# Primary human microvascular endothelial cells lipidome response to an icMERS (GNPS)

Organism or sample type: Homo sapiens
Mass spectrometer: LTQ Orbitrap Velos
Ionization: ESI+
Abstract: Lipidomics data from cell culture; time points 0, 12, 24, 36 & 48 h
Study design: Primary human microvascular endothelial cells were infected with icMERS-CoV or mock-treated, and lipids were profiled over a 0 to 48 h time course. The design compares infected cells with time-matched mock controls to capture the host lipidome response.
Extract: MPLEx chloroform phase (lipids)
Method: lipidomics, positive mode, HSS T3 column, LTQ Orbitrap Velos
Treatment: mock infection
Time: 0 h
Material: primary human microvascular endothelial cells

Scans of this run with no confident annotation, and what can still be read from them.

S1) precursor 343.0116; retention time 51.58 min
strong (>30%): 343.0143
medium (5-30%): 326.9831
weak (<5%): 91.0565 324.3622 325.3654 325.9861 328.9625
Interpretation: Likely inorganic or metal-containing ion.

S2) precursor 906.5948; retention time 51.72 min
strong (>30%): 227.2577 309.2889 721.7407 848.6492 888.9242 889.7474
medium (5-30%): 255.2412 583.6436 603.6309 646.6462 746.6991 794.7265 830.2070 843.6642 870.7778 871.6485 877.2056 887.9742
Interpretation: Best ion formula, uncertain: C47H87NO13P+. The selected precursor is its M+2 isotope peak.

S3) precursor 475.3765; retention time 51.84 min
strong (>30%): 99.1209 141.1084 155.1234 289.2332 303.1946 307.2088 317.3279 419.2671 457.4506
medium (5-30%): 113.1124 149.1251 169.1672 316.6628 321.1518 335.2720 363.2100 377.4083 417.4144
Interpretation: Best ion formula, uncertain: C30H51O4+. A better scan would help confirm this. Some main peaks are unassigned, so the spectrum may be mixed.

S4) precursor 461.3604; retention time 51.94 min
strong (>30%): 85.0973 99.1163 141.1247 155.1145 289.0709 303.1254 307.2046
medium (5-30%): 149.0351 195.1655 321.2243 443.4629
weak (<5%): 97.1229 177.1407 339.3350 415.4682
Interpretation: Composition C29H49O4+; not identified further. A better scan would help confirm this. Some main peaks are unassigned, so the spectrum may be mixed.

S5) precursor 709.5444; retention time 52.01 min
strong (>30%): 184.0233 [C7H6NO5+] 185.0262
medium (5-30%): 186.0311 [C7H9NO3P+]
weak (<5%): 187.0973
Interpretation: Best ion formula, uncertain: C37H78N2O8P+.

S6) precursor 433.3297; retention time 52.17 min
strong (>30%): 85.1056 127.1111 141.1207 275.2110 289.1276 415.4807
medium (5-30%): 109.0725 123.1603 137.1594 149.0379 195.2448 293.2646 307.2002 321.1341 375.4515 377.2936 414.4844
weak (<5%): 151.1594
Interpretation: Composition C27H45O4+; not identified further. A better scan would help confirm this. Some main peaks are unassigned, so the spectrum may be mixed.

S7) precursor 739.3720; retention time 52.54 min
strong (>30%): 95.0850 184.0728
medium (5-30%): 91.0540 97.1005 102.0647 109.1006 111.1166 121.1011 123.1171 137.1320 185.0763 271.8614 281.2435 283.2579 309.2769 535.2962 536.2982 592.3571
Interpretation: By mass alone: 137.1320 C10H17+, 123.1171 C9H15+, 121.1011 C9H13+, 111.1166 C8H15+, 109.1006 C8H13+, 97.1005 C7H13+, 95.0850 C7H11+, 91.0540 C7H7+. Formula: undetermined. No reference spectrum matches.

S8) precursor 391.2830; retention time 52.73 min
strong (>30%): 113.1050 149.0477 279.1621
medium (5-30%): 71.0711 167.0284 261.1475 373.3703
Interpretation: Best ion formula, uncertain: C24H39O4+. Some main peaks are unassigned, so the spectrum may be mixed.

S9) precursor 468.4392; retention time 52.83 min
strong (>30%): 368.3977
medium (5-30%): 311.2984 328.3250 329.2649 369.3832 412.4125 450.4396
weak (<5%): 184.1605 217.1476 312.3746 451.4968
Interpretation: Composition C29H58NO3+; not identified further. A better scan would help confirm this.

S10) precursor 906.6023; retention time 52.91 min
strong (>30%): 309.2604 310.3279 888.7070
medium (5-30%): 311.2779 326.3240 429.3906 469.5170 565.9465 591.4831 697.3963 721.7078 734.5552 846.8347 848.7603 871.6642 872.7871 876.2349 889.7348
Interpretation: Best ion formula, uncertain: C47H89NO13P+. A better scan would help confirm this. Some main peaks are unassigned, so the spectrum may be mixed.

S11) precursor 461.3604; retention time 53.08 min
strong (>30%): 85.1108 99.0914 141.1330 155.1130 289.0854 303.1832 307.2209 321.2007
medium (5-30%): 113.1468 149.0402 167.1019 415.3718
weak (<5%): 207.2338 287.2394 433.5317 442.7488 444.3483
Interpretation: Composition C29H49O4+; not identified further. A better scan would help confirm this. Some main peaks are unassigned, so the spectrum may be mixed.

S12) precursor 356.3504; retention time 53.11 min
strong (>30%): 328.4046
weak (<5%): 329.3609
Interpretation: Composition C22H46NO2+; not identified further. Some main peaks are unassigned, so the spectrum may be mixed.

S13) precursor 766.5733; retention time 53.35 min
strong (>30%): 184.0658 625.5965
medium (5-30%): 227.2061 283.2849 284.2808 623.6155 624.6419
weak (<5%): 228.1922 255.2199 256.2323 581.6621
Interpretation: Best ion formula, uncertain: C44H81NO7P+. A better scan would help confirm this.

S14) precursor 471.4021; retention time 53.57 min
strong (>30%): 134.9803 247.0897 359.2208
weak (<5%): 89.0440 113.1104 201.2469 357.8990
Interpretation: Composition C28H55O5+; not identified further. A better scan would help confirm this. Some main peaks are unassigned, so the spectrum may be mixed.

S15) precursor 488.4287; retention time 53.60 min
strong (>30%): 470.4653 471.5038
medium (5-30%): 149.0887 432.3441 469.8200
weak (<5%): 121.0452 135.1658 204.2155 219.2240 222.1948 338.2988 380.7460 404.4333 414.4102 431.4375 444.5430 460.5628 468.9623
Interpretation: Best ion formula, uncertain: C28H58NO5+. A better scan would help confirm this. Some main peaks are unassigned, so the spectrum may be mixed.

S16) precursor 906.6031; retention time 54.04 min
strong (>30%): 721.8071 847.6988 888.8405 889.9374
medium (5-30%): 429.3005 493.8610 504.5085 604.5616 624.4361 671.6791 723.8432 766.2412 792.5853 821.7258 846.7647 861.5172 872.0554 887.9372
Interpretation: Best ion formula, uncertain: C47H89NO13P+. A better scan would help confirm this. Some main peaks are unassigned, so the spectrum may be mixed.

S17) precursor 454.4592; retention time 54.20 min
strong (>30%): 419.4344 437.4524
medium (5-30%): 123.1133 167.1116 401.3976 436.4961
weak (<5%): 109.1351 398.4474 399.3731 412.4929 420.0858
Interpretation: Best ion formula, uncertain: C29H60NO2+. A better scan would help confirm this. Some main peaks are unassigned, so the spectrum may be mixed.

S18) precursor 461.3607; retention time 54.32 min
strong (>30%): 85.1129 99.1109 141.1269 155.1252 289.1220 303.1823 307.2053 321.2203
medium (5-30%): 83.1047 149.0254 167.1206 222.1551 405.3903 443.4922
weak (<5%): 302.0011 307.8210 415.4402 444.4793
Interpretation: Composition C29H49O4+; not identified further. A better scan would help confirm this. Some main peaks are unassigned, so the spectrum may be mixed.

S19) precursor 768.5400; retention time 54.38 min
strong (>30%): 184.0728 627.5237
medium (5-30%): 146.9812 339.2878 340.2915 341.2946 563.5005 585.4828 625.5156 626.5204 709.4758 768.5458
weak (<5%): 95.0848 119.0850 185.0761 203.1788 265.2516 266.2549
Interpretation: Best ion formula, uncertain: C43H77NO8P+. The selected precursor is its M+2 isotope peak.

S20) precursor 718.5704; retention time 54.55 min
strong (>30%): 184.0593 [C8H10NO4+] 577.6030
medium (5-30%): 575.6649 576.7353
weak (<5%): 185.0676
Interpretation: Likely the lipid PC O-32:1 (C40H80NO7P, [M+H]+). A better scan would help confirm this.

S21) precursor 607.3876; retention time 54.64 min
strong (>30%): 439.2017 [C26H32O4P+ (loss of C12H24)] 495.2642 [C30H40O4P+ (loss of C8H16)] 551.3273 [C34H48O4P+ (loss of C4H8)]
medium (5-30%): 383.1397 [C22H24O4P+]
weak (<5%): 95.0849 607.3900 [C38H56O4P+ (precursor)]
Interpretation: Likely formula C38H55O4P ([M+H]+, ion C38H56O4P+). Likely class: Organic phosphoric acids and derivatives.
Structure candidates for C38H55O4P [M+H]+, most likely first: 0.16 CC(C)(C)c1ccc(OP(=O)(Oc2ccc(C(C)(C)C)cc2C(C)(C)C)Oc2ccc(C(C)(C)C)cc2C(C)(C)C)cc1 (in silico) | 0.04 (2-tert-butylphenyl) bis(2,4-ditert-butylphenyl) phosphate, CC(C)(C)c1ccc(OP(=O)(Oc2ccccc2C(C)(C)C)Oc2ccc(C(C)(C)C)cc2C(C)(C)C)c(C(C)(C)C)c1 | 0.80 other

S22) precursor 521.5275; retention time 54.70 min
strong (>30%): 95.0850 [C7H11+] 97.1006 [C7H13+] 109.1008 [C8H13+] 111.1164 [C8H15+] 123.1164 [C9H15+] 125.1321 [C9H17+] 137.1322 [C10H17+] 151.1477 [C11H19+]
medium (5-30%): 127.1113 [C8H15O+] 139.1479 [C10H19+] 149.1321 [C11H17+] 165.1633 [C12H21+] 179.1789 [C13H23+] 191.1790 [C14H23+] 193.1946 [C14H25+] 284.3304 285.3344 503.5110
Interpretation: Best ion formula, uncertain: C35H69O2+. A better scan would help confirm this.

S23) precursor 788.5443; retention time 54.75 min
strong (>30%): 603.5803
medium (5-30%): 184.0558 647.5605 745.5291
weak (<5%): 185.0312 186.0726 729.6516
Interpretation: Best ion formula, uncertain: C42H79NO10P+. A better scan would help confirm this.

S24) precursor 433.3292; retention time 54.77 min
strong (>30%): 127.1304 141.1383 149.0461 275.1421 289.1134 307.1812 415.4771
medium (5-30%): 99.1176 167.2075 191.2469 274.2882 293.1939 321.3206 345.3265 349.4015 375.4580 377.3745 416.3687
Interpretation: Composition C27H45O4+; not identified further. A better scan would help confirm this. Some main peaks are unassigned, so the spectrum may be mixed.

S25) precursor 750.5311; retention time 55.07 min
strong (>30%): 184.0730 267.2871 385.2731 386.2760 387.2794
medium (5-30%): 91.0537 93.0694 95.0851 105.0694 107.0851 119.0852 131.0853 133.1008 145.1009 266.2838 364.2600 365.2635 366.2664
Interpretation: By mass alone: 145.1009 C11H13+, 133.1008 C10H13+, 131.0853 C10H11+, 119.0852 C9H11+, 107.0851 C8H11+, 105.0694 C8H9+, 95.0851 C7H11+, 93.0694 C7H9+, 91.0537 C7H7+. Often a marker: 91.0537 (benzyl or tropylium); isomers are possible. Formula: undetermined. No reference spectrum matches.
